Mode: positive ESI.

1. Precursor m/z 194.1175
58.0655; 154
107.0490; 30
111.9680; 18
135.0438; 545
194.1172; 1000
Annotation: [M]+ of C11H16NO2; best candidate, uncertain: (4-carboxyphenyl)methyl-trimethylazanium, C[N+](C)(C)Cc1ccc(C(=O)O)cc1. Estimated probability 0.58. RT 3.6 min.
Fragment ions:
- 58.0655 = C3H8N+ (loss of C8H8O2)
- 107.0490 = C7H7O+ (loss of C4H9NO)
- 135.0438 = C8H7O2+ (loss of C3H9N)
- 194.1172 = precursor
Candidates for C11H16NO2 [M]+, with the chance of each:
- (4-carboxyphenyl)methyl-trimethylazanium, C[N+](C)(C)Cc1ccc(C(=O)O)cc1, p=0.58
- (3-carboxyphenyl)methyl-trimethylazanium, C[N+](C)(C)Cc1cccc(C(=O)O)c1, p=0.06
- other, p=0.36

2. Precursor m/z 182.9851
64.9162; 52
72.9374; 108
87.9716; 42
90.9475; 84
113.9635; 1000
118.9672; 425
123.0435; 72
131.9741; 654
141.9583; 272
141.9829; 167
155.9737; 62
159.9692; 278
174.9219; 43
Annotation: Reads as inorganic or metal-containing ion. Estimated probability 0.80. RT 2.9 min.

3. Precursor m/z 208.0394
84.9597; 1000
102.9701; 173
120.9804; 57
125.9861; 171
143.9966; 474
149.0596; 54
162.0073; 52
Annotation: Reads as calcium adduct ion (CaC7H10N3O2+). Estimated probability 0.80. RT 3.8 min.

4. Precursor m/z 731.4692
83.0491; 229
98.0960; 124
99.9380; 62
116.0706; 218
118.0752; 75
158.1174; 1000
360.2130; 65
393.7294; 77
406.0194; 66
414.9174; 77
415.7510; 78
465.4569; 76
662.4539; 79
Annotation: Best ion formula, uncertain: C37H67N2O12+. Estimated probability 0.74. RT 3.7 min.
Fragment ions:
- 83.0491 = C5H7O+
- 98.0960 = C6H12N+
- 116.0706 = C5H10NO2+
- 158.1174 = C8H16NO2+

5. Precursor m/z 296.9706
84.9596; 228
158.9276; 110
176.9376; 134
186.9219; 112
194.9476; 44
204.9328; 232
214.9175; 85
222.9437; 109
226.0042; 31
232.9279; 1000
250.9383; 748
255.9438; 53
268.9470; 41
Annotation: Reads as inorganic or metal-containing ion. Estimated probability 0.80. RT 3.6 min.

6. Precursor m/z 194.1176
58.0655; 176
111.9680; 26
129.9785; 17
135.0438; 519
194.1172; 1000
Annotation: [M]+ of C11H16NO2; best candidate, uncertain: (4-carboxyphenyl)methyl-trimethylazanium, C[N+](C)(C)Cc1ccc(C(=O)O)cc1. Estimated probability 0.58. RT 4.0 min.
Fragment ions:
- 58.0655 = C3H8N+ (loss of C8H8O2)
- 135.0438 = C8H7O2+ (loss of C3H9N)
- 194.1172 = precursor
Candidates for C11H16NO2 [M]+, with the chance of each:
- (4-carboxyphenyl)methyl-trimethylazanium, C[N+](C)(C)Cc1ccc(C(=O)O)cc1, p=0.58
- (3-carboxyphenyl)methyl-trimethylazanium, C[N+](C)(C)Cc1cccc(C(=O)O)c1, p=0.06
- other, p=0.36

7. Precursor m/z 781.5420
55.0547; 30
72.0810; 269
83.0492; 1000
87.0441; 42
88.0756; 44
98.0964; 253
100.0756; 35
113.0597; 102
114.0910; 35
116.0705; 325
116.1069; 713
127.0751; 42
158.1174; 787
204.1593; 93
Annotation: No confident formula. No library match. RT 3.0 min.

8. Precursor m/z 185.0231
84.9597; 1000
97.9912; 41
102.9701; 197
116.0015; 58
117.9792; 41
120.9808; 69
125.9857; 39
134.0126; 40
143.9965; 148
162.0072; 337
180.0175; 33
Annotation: Reads as calcium adduct ion (CaC5H9N2O3+). Estimated probability 0.93. RT 3.1 min.

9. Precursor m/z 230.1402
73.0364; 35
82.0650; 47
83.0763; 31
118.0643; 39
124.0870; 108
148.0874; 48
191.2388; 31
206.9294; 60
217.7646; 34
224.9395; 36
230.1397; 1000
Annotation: Best ion formula, uncertain: C12H16N5+. The call may need more than this one scan. Estimated probability 0.76. RT 4.2 min.
Fragment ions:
- 82.0650 = C5H8N+ (loss of C7H8N4)
- 118.0643 = C8H8N+ (loss of C4H8N4)
- 124.0870 = C6H10N3+ (loss of C6H6N2)
- 148.0874 = C8H10N3+ (loss of C4H6N2)
- 230.1397 = precursor

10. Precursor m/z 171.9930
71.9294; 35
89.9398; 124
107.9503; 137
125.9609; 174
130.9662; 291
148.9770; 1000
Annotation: Reads as inorganic or metal-containing ion. Estimated probability 0.80. RT 3.5 min.

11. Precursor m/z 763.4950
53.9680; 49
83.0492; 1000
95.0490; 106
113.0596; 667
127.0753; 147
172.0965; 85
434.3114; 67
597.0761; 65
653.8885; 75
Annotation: Best ion formula, uncertain: C38H71N2O13+. Likely class: Organooxygen compounds. Estimated probability 0.82. RT 3.5 min.
Fragment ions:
- 83.0492 = C5H7O+
- 95.0490 = C6H7O+
- 113.0596 = C6H9O2+
- 127.0753 = C7H11O2+
- 172.0965 = C8H14NO3+
- 434.3114 = C22H44NO7+

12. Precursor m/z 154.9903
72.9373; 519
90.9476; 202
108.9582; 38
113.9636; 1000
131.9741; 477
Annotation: Reads as inorganic or metal-containing ion. Estimated probability 0.80. RT 4.3 min.

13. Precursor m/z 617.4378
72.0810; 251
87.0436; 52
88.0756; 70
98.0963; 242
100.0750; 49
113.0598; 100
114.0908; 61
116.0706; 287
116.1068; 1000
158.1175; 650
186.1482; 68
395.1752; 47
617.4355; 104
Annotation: Ion C32H61N2O9+, likely [M+H]+ of C32H60N2O9; structure open. Likely class: Organooxygen compounds. Estimated probability 0.70. RT 3.0 min.
Fragment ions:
- 72.0810 = C4H10N+
- 87.0436 = C4H7O2+
- 88.0756 = C4H10NO+
- 98.0963 = C6H12N+
- 100.0750 = C5H10NO+
- 113.0598 = C6H9O2+
- 114.0908 = C6H12NO+
- 116.0706 = C5H10NO2+
- 116.1068 = C6H14NO+
- 158.1175 = C8H16NO2+
- 186.1482 = C10H20NO2+
- 617.4355 = precursor
Candidates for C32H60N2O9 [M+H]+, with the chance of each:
- CCON=C1C(C)CC(C)(OC)C(OC2OC(C)CC(N(C)C)C2O)C(C)CC(C)C(=O)OC(CC)C(C)(O)C(O)C1C, p=0.14
- other, p=0.86

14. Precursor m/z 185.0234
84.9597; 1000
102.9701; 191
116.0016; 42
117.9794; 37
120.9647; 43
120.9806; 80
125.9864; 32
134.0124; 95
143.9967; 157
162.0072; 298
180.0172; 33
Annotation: Reads as calcium adduct ion (CaC5H9N2O3+). Estimated probability 0.93. RT 3.8 min.

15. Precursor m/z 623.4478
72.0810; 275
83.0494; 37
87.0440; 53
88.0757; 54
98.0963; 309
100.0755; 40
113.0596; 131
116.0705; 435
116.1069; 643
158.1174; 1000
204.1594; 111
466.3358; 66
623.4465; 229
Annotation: Ranked ion formulas (unconfirmed): C31H63N2O10+ 0.45. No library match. RT 3.0 min.

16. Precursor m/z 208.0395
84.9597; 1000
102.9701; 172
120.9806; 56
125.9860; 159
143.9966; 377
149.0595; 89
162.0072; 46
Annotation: Reads as calcium adduct ion (CaC7H10N3O2+). Estimated probability 0.80. RT 3.5 min.

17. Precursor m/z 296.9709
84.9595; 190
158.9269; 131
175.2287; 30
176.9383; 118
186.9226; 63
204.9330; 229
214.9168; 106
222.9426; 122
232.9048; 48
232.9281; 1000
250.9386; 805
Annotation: Reads as inorganic or metal-containing ion. Estimated probability 0.80. RT 4.1 min.

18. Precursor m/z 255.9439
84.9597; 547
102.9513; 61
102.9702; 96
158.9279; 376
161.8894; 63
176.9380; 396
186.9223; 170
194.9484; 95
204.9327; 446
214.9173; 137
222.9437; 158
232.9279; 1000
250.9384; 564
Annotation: Reads as inorganic or metal-containing ion. Estimated probability 0.80. RT 3.2 min.

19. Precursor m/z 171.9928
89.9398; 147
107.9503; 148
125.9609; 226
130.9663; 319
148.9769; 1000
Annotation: Reads as inorganic or metal-containing ion. Estimated probability 0.80. RT 3.2 min.

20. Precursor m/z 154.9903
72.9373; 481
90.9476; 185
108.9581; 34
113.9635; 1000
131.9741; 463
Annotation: Reads as inorganic or metal-containing ion. Estimated probability 0.80. RT 3.7 min.

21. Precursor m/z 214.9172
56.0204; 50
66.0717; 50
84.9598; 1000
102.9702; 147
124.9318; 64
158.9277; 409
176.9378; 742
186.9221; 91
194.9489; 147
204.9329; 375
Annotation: Reads as inorganic or metal-containing ion. Estimated probability 0.80. RT 3.0 min.

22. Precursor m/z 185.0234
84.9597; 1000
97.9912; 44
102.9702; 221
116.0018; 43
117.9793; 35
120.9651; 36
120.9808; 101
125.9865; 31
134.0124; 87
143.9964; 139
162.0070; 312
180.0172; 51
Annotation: Reads as calcium adduct ion (CaC5H9N2O3+). Estimated probability 0.93. RT 4.3 min.

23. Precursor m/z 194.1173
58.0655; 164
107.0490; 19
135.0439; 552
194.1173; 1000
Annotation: [M]+ of C11H16NO2; best candidate, uncertain: (4-carboxyphenyl)methyl-trimethylazanium, C[N+](C)(C)Cc1ccc(C(=O)O)cc1. Estimated probability 0.58. RT 3.1 min.
Fragment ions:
- 58.0655 = C3H8N+ (loss of C8H8O2)
- 135.0439 = C8H7O2+ (loss of C3H9N)
- 194.1173 = precursor
Candidates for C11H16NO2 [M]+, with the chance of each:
- (4-carboxyphenyl)methyl-trimethylazanium, C[N+](C)(C)Cc1ccc(C(=O)O)cc1, p=0.58
- (3-carboxyphenyl)methyl-trimethylazanium, C[N+](C)(C)Cc1cccc(C(=O)O)c1, p=0.06
- other, p=0.36

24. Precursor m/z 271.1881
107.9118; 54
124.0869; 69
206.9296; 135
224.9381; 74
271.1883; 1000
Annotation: Reads as inorganic or metal-containing ion. This scan alone may not settle the call. Estimated probability 0.78. RT 4.1 min.

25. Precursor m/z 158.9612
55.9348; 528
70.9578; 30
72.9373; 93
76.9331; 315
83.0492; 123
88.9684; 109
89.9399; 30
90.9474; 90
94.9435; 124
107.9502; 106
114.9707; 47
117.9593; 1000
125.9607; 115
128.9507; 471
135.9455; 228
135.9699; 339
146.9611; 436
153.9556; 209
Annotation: Reads as inorganic or metal-containing ion. Estimated probability 0.80. RT 3.2 min.

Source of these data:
MS platform: Q Exactive
Run details: drug class: macrolide; method: C18 reverse phase, positive ESI, Q Exactive; extract: methanol-water (1:1); material: drug tablet or capsule
Dataset: Dark Web Drugs - Positive and Negative Mode ESI - Untargeted Metabolomics
